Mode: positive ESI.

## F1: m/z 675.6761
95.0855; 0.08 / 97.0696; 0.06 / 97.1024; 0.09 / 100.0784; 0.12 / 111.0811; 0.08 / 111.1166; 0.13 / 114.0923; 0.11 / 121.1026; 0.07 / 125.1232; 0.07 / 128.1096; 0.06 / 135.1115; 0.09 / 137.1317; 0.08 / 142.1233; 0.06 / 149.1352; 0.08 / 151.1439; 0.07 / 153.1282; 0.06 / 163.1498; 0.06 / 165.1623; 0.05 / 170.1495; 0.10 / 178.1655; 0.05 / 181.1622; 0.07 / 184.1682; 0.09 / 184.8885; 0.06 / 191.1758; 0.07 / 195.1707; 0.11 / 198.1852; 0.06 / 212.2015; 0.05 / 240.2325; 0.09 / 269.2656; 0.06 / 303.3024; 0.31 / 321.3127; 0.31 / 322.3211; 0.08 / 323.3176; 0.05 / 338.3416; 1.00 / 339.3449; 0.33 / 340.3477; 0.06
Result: Best ion formula, uncertain: C44H87N2O2+. Another ion of the same compound would help confirm this. Observed at 505 s.

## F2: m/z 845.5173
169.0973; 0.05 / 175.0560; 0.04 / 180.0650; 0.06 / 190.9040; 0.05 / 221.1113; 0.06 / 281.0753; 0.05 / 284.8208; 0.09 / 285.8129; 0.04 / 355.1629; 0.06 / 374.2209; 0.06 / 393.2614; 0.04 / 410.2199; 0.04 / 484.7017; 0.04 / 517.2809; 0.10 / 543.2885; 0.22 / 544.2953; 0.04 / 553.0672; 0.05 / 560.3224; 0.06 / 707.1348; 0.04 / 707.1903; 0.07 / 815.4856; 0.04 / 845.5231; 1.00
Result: Best ion formula, uncertain: C49H74NaO10+. A better scan would help confirm this. Observed at 517 s.

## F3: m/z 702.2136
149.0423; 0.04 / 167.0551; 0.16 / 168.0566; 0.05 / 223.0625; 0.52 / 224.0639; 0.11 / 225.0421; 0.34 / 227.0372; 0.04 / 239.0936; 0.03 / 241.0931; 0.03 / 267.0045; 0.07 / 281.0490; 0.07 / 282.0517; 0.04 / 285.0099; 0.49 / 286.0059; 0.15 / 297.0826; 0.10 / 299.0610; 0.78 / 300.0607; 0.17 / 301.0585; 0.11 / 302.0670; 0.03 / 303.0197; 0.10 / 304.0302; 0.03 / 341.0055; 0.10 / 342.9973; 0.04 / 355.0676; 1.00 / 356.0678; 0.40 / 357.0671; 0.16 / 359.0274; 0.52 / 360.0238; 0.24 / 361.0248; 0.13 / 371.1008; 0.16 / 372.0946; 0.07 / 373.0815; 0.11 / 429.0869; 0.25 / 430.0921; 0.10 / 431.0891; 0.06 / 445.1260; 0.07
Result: Reads as siloxane background ion. Observed at 519 s.

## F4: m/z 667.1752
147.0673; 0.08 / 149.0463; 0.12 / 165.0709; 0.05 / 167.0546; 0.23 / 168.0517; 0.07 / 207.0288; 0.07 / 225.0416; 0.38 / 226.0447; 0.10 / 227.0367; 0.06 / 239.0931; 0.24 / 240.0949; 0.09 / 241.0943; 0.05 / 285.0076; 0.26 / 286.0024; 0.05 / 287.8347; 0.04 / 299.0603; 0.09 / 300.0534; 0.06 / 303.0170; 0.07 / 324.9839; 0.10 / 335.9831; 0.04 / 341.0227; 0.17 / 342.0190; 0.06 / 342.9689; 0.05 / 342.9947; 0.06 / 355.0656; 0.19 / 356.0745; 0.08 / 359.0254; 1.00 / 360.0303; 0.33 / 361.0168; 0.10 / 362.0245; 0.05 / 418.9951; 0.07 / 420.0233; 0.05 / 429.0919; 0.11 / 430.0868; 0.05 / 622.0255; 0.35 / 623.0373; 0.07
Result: Reads as siloxane background ion. Observed at 519 s.

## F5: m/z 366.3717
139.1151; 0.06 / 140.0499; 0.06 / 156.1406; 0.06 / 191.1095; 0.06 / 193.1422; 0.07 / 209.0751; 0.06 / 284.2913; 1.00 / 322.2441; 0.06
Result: Best ion formula, uncertain: C24H48NO+. A better scan would help confirm this. Much of the strong signal is not assigned to this ion. Observed at 527 s.

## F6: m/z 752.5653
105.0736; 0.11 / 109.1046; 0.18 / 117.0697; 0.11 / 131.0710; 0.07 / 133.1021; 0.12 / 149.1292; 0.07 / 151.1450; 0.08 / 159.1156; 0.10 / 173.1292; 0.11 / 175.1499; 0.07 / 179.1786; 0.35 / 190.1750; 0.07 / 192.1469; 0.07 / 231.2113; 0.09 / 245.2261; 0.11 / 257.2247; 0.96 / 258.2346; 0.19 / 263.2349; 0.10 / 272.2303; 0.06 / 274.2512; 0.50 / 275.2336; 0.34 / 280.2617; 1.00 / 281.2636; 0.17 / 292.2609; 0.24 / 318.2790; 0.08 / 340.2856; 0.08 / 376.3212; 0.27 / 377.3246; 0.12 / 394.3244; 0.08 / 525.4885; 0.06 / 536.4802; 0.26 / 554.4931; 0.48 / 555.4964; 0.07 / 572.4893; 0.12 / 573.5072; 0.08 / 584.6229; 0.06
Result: Best ion formula, uncertain: C43H78NO9+. A better scan would help confirm this. Observed at 530 s.

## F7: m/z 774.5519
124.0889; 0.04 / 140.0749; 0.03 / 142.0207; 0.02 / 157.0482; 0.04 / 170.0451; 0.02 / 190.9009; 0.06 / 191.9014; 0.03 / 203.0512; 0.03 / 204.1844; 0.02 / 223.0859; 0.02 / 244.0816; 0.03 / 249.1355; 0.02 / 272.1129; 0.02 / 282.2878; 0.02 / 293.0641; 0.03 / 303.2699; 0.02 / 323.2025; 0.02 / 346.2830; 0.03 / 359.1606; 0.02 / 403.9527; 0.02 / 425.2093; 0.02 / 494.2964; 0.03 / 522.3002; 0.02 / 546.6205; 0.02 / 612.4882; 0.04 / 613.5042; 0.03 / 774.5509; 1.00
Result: Best ion formula, uncertain: C43H77NNaO9+. A better scan would help confirm this. Observed at 530 s.

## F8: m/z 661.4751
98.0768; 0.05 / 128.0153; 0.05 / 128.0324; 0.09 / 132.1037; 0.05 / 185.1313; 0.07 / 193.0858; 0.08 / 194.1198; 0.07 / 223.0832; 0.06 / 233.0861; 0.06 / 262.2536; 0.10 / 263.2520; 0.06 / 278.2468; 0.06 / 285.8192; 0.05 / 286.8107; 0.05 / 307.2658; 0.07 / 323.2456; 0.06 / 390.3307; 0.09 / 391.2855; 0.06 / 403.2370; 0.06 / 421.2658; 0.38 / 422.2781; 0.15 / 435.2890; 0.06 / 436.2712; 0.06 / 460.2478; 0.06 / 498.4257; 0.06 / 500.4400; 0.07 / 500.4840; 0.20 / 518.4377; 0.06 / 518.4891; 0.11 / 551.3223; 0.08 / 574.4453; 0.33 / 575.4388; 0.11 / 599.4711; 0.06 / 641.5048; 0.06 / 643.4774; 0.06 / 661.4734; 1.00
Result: Best ion formula, uncertain: C36H66N2NaO7+. A better scan would help confirm this. Observed at 534 s.

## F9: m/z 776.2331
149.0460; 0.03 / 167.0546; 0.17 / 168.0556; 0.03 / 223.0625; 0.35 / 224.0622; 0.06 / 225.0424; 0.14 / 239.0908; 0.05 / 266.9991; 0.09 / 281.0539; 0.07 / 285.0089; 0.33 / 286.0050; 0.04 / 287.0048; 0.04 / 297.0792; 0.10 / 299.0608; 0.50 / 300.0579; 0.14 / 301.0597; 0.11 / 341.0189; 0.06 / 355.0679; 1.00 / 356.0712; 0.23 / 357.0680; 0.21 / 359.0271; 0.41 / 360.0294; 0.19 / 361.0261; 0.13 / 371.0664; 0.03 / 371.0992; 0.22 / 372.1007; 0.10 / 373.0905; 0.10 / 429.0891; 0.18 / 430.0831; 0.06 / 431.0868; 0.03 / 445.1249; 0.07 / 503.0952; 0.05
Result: Reads as siloxane background ion. Observed at 541 s.

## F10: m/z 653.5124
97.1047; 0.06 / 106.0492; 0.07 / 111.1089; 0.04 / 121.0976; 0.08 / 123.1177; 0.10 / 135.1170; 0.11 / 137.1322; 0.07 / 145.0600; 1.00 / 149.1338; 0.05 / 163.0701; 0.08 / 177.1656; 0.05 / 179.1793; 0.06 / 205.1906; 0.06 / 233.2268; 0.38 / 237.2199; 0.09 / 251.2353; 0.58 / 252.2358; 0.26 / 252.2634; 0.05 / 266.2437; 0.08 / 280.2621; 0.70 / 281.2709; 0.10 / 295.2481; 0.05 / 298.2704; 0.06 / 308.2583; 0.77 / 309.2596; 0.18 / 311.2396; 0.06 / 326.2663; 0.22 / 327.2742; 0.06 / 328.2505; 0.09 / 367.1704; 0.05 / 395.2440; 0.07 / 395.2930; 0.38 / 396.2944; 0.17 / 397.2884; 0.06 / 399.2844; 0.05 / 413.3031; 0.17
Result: Composition C37H69N2O7+; not identified further. A better scan would help confirm this. Observed at 545 s.

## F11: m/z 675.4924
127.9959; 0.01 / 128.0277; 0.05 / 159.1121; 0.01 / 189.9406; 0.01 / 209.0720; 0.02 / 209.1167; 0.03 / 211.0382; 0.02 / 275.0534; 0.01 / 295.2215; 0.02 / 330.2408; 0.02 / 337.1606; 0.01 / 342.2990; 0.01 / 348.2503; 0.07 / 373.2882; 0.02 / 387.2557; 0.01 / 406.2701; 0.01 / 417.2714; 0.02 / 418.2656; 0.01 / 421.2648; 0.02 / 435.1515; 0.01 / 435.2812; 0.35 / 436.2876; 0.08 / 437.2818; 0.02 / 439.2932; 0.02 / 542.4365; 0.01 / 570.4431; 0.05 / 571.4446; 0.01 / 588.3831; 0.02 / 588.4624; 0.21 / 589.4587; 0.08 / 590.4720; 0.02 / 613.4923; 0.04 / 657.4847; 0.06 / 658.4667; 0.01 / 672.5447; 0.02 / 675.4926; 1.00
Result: Composition C37H68N2NaO7+; not identified further. Observed at 546 s.

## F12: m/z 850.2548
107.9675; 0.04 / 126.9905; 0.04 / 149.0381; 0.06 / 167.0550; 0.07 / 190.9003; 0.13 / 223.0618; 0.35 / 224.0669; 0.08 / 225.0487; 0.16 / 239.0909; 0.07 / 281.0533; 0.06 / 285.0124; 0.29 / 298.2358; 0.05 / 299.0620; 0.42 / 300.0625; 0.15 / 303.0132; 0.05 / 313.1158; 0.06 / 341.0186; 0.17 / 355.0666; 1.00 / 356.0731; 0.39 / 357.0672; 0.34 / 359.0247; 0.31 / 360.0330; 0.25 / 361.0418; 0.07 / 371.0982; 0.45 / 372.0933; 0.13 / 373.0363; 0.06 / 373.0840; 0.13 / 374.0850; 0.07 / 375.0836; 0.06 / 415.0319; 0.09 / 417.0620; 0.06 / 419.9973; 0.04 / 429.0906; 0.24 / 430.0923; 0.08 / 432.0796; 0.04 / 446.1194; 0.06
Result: Reads as siloxane background ion. Observed at 566 s.

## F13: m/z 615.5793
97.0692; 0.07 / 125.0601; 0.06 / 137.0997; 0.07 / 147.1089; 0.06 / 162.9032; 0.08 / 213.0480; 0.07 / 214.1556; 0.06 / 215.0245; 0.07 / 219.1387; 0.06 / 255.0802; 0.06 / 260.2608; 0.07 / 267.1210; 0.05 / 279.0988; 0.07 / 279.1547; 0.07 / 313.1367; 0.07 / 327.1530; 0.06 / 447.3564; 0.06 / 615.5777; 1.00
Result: Composition C38H76N2NaO2+; not identified further. Another ion of the same compound would help confirm this. Observed at 572 s.

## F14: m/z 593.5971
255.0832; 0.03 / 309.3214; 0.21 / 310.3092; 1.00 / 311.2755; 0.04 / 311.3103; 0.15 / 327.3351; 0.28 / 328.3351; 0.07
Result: Best ion formula, uncertain: C38H77N2O2+. A better scan would help confirm this. Observed at 574 s.

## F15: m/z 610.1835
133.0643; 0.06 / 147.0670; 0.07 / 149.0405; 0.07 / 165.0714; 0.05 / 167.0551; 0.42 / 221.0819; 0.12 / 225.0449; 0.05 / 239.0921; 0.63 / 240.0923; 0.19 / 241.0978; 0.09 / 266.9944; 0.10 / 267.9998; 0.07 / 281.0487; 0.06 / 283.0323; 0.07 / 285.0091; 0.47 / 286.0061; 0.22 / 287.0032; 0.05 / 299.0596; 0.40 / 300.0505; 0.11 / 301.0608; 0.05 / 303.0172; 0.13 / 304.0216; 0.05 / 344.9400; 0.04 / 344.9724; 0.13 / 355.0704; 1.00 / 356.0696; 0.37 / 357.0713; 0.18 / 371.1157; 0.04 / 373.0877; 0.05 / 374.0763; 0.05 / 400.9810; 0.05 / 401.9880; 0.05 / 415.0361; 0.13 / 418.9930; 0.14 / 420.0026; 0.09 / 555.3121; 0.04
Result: Reads as siloxane background ion. Observed at 605 s.

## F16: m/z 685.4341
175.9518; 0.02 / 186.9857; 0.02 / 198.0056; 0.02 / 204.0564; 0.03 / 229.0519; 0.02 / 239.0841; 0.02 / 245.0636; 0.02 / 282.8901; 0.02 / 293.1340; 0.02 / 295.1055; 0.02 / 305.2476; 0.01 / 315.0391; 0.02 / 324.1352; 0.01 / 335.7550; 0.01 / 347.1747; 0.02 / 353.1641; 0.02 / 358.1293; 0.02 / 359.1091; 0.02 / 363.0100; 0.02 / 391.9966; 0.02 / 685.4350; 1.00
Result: Best ion formula, uncertain: C42H63NaO4P+. Another ion of the same compound would help confirm this. Observed at 613 s.

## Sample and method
Organism listed for the study: Coral
MS platform: Q Exactive
Title: Coral Organelles
